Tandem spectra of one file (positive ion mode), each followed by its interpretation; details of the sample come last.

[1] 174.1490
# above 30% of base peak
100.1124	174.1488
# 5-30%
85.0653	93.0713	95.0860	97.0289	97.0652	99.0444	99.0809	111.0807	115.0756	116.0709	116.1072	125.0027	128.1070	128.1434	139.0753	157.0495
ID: Likely formula C9H19NO2 ([M+H]+, ion C9H20NO2+). RT 42 s.
Peaks:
  85.0653 C5H9O+
  95.0860 C7H11+
  97.0652 C6H9O+
  99.0809 C6H11O+
  100.1124 C6H14N+
  111.0807 C7H11O+
  115.0756 C6H11O2+
  116.0709 C5H10NO2+
  116.1072 C6H14NO+
  128.1070 C7H14NO+
  128.1434 C8H18N+
  174.1488 C9H20NO2+ (precursor)

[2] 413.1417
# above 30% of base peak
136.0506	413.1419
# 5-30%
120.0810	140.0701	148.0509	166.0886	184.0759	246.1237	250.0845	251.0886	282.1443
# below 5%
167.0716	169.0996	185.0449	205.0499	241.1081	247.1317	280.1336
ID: Mass differences fit C6H10O5 to 251.0886. Small ions: 120.0810 C8H10N+. No confident formula. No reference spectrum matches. RT 35 s.

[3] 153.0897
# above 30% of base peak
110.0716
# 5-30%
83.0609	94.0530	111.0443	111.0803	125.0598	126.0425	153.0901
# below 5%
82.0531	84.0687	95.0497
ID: Likely formula C9H12O2 ([M+H]+, ion C9H13O2+). RT 20 s.

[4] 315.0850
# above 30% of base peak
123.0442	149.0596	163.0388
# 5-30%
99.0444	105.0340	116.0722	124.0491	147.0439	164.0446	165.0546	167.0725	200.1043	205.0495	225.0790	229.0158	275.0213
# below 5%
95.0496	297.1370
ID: Small ions: 123.0442 C7H7O2+, 99.0444 C5H7O2+. Ranked ion formulas (unconfirmed): C11H16N4O5P+, score 0.29. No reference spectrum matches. RT 36 s.

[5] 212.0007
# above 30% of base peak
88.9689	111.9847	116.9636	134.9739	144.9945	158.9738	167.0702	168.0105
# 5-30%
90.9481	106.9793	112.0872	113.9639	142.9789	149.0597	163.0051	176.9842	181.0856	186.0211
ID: Reads as iron adduct ion (FeC7H10NO3+). RT 34 s.

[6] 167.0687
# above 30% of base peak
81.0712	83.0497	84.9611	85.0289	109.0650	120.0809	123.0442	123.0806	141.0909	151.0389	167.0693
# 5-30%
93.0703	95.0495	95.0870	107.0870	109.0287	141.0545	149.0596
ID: Small ions: 123.0442 C7H7O2+, 109.0650 C7H9O+, 109.0287 C6H5O2+, 95.0495 C6H7O+, 85.0289 C4H5O2+, 83.0497 C5H7O+. No confident formula. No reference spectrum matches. RT 41 s.

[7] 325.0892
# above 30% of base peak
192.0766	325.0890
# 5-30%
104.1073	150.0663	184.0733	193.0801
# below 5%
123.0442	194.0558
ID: Best ion formula, uncertain: C13H18NaO8+. RT 33 s.
Peaks:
  184.0733 C9H12O4+•
  325.0890 C13H18NaO8+ (precursor)

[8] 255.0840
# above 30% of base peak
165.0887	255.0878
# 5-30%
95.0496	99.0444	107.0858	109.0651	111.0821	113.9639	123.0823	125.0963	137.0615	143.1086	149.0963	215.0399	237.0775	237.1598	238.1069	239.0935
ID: Small ions: 109.0651 C7H9O+, 99.0444 C5H7O2+, 95.0496 C6H7O+. No confident formula. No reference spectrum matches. RT 41 s.

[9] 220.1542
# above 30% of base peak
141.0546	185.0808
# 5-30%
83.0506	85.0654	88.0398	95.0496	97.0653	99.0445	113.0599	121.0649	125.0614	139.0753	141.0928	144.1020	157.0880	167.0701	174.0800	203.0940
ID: Best ion formula, uncertain: C10H22NO4+. A better scan would help confirm this. Much of the strong signal is not assigned to this ion. RT 35 s.

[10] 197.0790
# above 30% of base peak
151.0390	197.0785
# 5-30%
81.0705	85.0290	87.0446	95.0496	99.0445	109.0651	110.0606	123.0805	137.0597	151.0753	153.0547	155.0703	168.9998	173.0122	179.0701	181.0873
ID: Ion formula C8H14NaO4+; adduct and structure open. This ion alone may not settle the call. RT 34 s.

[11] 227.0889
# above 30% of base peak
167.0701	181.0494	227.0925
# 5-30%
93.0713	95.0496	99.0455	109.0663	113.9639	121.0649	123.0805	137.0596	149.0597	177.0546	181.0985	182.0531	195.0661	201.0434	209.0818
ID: No confident formula. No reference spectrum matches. RT 40 s.

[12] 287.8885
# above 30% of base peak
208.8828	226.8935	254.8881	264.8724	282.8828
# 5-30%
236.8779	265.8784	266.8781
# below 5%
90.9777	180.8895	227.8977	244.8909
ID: Reads as inorganic or metal-containing ion. RT 13 s.

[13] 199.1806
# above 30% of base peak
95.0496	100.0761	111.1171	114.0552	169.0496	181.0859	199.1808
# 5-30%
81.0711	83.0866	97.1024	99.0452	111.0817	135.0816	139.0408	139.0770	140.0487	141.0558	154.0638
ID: Best ion formula, uncertain: C11H23N2O+. This ion alone may not settle the call. Much of the strong signal is not assigned to this ion. RT 28 s.

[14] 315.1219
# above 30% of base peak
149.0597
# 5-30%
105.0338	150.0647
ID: Likely Diethylene glycol dibenzoate, O=C(OCCOCCOC(=O)c1ccccc1)c1ccccc1 or a close isomer (C18H18O5, [M+H]+). RT 17 s.
Chance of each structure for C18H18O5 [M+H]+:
  Diethylene glycol dibenzoate, O=C(OCCOCCOC(=O)c1ccccc1)c1ccccc1 0.42
  none of these 0.58
Peaks:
  105.0338 C7H5O+
  149.0597 C9H9O2+

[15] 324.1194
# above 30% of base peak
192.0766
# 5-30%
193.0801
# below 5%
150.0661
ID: Mass differences fit C5H8O4 to 192.0766. Ranked ion formulas (unconfirmed): C14H18N3O6+, score 0.28. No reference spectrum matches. RT 33 s.

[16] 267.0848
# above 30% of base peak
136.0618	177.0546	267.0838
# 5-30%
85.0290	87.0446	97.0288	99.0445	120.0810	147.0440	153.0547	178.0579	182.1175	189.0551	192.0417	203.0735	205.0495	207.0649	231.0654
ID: Mass differences fit C2H4O2 to 207.0649. Small ions: 120.0810 C8H10N+, 99.0445 C5H7O2+, 97.0288 C5H5O2+, 87.0446 C4H7O2+, 85.0290 C4H5O2+. No confident formula. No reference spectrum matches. RT 32 s.

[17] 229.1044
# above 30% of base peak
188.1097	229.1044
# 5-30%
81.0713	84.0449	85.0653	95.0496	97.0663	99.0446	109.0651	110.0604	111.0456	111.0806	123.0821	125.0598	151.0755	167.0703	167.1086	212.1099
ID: Small ions: 110.0604 C6H8NO+, 85.0653 C5H9O+. No confident formula. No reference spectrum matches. RT 37 s.

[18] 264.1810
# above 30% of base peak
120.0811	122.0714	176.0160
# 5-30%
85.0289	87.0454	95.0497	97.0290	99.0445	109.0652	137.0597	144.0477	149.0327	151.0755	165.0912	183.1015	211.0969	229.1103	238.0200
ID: Best ion formula, uncertain: C12H26NO5+. This ion alone may not settle the call. RT 36 s.

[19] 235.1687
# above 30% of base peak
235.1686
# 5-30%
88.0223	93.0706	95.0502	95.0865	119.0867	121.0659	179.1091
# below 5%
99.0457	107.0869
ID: Ion formula C15H23O2+; adduct and structure open. RT 18 s.

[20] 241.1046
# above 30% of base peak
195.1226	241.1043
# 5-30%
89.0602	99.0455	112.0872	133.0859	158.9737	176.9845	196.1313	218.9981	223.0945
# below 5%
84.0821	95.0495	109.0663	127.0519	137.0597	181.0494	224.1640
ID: Mass differences fit H2O to 223.0945. Small ions: 89.0602 C4H9O2+. No confident formula. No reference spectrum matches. RT 37 s.

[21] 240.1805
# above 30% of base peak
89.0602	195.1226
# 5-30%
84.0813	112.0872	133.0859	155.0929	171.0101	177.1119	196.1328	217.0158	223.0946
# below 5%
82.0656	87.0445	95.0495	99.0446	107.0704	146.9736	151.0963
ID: Tentatively 3,6,9,12-Tetraoxatetradecan-1-ol, CCOCCOCCOCCOCCO (C10H22O5, [M+NH4]+). Class: Organooxygen compounds. RT 38 s.
Chance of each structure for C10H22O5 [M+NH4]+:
  3,6,9,12-Tetraoxatetradecan-1-ol, CCOCCOCCOCCOCCO 0.67
  none of these 0.33
Peaks:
  89.0602 C4H9O2+
  95.0495 C6H7O+
  107.0704 C4H11O3+
  151.0963 C6H15O4+
  177.1119 C8H17O4+
  195.1226 C8H19O5+

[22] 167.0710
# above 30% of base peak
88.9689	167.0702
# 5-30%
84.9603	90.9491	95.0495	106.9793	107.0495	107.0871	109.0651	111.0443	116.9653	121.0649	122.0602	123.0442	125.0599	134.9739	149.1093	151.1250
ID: Likely formula C9H10O3 ([M+H]+, ion C9H11O3+). RT 31 s.

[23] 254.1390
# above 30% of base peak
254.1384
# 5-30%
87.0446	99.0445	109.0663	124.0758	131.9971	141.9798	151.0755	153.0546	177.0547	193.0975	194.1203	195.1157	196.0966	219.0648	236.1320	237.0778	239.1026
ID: Small ions: 124.0758 C7H10NO+, 99.0445 C5H7O2+, 87.0446 C4H7O2+. No confident formula. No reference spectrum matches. RT 33 s.

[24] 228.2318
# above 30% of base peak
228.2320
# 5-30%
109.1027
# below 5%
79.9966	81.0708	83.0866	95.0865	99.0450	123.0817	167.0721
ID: Ion formula C14H30NO+; adduct and structure open. RT 16 s.

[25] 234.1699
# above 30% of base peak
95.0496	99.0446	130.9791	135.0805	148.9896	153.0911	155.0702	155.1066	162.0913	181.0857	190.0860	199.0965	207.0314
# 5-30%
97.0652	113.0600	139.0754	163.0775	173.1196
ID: Likely formula C11H20O4 ([M+NH4]+, ion C11H24NO4+). Much of the strong signal is not assigned to this ion. RT 39 s.

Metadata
Listed for the study as a whole: Homo sapiens, environmental samples
Instrument: Orbitrap (Q-Exactive)
Study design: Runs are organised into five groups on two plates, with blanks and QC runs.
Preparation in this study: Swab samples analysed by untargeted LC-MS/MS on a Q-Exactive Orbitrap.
Sample: material: swab
